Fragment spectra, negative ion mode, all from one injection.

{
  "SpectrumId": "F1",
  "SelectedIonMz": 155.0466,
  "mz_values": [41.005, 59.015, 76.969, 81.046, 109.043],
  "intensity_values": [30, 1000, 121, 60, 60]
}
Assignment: Fragments with one fitting formula: 81.046 C4H5N2-, 59.015 C2H3O2-. The spectrum may be mixed. Elutes at 4.7 min.

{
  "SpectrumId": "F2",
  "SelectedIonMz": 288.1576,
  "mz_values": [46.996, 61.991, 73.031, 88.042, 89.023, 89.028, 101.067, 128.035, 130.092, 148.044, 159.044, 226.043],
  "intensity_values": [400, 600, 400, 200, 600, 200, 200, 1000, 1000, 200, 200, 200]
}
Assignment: Fragments with one fitting formula: 88.042 C3H6NO2-, 73.031 C3H5O2-. The spectrum may be mixed. Elutes at 4.7 min.

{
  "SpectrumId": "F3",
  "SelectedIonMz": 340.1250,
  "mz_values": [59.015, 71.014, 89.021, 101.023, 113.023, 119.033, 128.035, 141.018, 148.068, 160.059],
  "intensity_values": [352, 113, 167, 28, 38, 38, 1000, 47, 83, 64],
  "assignment": ["C2H3O2-", "C3H3O2-", "", "", "", "", "C5H6NO3-", "C6H5O4-", "", ""]
}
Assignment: Ion C12H22NO10-, likely [M-H]- of C12H23NO10; structure open. Elutes at 4.8 min.
Structure candidates for C12H23NO10 [M-H]-, most likely first: Trehalosamine, NC1C(OC2OC(CO)C(O)C(O)C2O)OC(CO)C(O)C1O (6%); NC(C=O)C(OC1OC(CO)C(O)C(O)C1O)C(O)C(O)CO (5%); none of these (89%)

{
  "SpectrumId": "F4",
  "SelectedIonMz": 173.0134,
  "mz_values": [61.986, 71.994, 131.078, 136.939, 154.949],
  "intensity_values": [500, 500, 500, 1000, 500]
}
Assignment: Likely inorganic or metal-containing ion. The spectrum may be mixed. Elutes at 4.7 min.

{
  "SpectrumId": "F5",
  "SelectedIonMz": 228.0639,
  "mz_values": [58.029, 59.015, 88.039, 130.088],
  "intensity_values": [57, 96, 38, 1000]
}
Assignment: Tentative formulas, best first: C6H15NO6P-, score 0.65. Under C6H15NO6P-: main product ions: 130.088 C6H12NO2-, 59.015 C2H3O2-, 58.029 C2H4NO-. Mass differences fit H3PO4 to 130.088. Elutes at 4.8 min.

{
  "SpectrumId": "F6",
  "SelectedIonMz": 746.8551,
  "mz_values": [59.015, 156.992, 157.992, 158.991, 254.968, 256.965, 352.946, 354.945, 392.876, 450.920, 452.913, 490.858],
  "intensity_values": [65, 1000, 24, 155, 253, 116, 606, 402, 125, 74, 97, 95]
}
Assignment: Likely salt cluster ion: C11H16O22PNa6K2-. Elutes at 4.8 min.

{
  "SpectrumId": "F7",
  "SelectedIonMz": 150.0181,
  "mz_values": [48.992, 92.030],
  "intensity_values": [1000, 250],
  "assignment": ["HO3-", ""]
}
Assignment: Best ion formula, uncertain: C5H5NNaO3-. Another ion of the same compound would help confirm this. The spectrum may be mixed. Elutes at 4.7 min.

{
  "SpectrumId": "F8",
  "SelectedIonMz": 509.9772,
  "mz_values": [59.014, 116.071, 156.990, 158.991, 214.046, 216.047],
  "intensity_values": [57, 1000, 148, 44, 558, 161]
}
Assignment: Fragments with one fitting formula: 116.071 C5H10NO2-, 59.014 C2H3O2-. Elutes at 4.9 min.

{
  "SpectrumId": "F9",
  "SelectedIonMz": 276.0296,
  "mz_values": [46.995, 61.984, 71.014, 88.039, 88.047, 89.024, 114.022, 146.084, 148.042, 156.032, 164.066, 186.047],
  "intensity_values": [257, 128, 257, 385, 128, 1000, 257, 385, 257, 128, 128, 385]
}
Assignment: Tentative formulas, best first: C8H10N3O6S-, score 0.78. Top candidate: [M-H]- of C8H11N3O6S. Under C8H10N3O6S-: peaks explained: 89.024 C3H5O3-, 88.039 C3H6NO2-, 71.014 C3H3O2-, 46.995 CH3S-. The spectrum may be mixed. Elutes at 4.6 min.

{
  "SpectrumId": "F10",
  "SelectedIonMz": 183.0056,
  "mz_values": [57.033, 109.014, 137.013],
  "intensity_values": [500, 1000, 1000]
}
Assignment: Best ion formula, uncertain: C6H3N2O5-. The spectrum may be mixed. Elutes at 4.8 min.

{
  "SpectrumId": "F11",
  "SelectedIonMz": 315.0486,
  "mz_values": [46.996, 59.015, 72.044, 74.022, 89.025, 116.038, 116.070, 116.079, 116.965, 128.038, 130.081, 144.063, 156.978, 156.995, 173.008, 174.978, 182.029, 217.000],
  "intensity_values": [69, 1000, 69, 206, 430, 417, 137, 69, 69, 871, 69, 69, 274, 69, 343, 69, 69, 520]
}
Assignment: Tentative formulas, best first: C12H15N2O4S2-, score 0.61. Top candidate: [M-H]- of C12H16N2O4S2. Under C12H15N2O4S2-: fragments: 217.000 C8H9O3S2-, 182.029 C8H8NO2S-, 156.995 C6H5O3S-, 156.978 C6H5OS2-, 116.965 C3HO3S-, 89.025 C3H5O3-, 72.044 C3H6NO-, 59.015 C2H3O2-, 46.996 CH3S-. Elutes at 4.8 min.

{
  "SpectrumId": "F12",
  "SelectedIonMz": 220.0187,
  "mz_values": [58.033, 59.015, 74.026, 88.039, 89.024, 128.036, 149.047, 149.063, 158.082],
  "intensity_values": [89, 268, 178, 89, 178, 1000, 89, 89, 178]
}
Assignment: No annotation. Elutes at 4.7 min.

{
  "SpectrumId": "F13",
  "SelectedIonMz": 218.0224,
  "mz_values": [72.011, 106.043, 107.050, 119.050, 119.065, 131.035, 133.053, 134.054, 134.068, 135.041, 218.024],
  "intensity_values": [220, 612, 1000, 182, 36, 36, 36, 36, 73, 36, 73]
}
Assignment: Tentative formulas, best first: C7H9NO5P-, score 0.67; C8H9ClNO4-, score 0.32. Top candidate: [M-H]- of C7H10NO5P. Elutes at 4.9 min.

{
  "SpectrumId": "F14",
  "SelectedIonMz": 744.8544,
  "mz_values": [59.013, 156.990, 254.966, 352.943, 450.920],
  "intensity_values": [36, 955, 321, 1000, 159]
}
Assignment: Tentative formulas, best first: C20H11BrO24P-, score 0.16. Elutes at 4.9 min.

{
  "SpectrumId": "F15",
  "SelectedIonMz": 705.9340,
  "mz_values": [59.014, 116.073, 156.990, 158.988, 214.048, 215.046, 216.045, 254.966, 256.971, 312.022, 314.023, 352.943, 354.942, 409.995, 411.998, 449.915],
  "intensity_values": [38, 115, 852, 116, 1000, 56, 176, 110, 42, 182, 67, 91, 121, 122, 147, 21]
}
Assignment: Tentative formulas, best first: C18H14NO25P2-, score 0.08. Fragments with one fitting formula: 116.073 C5H10NO2-. Elutes at 4.9 min.

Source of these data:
Organism: Homo sapiens
Instrument: ABI Sciex 6600 TripleTOF
Genotype: circLARP2 knockout
Material: Cultured cells
Strain: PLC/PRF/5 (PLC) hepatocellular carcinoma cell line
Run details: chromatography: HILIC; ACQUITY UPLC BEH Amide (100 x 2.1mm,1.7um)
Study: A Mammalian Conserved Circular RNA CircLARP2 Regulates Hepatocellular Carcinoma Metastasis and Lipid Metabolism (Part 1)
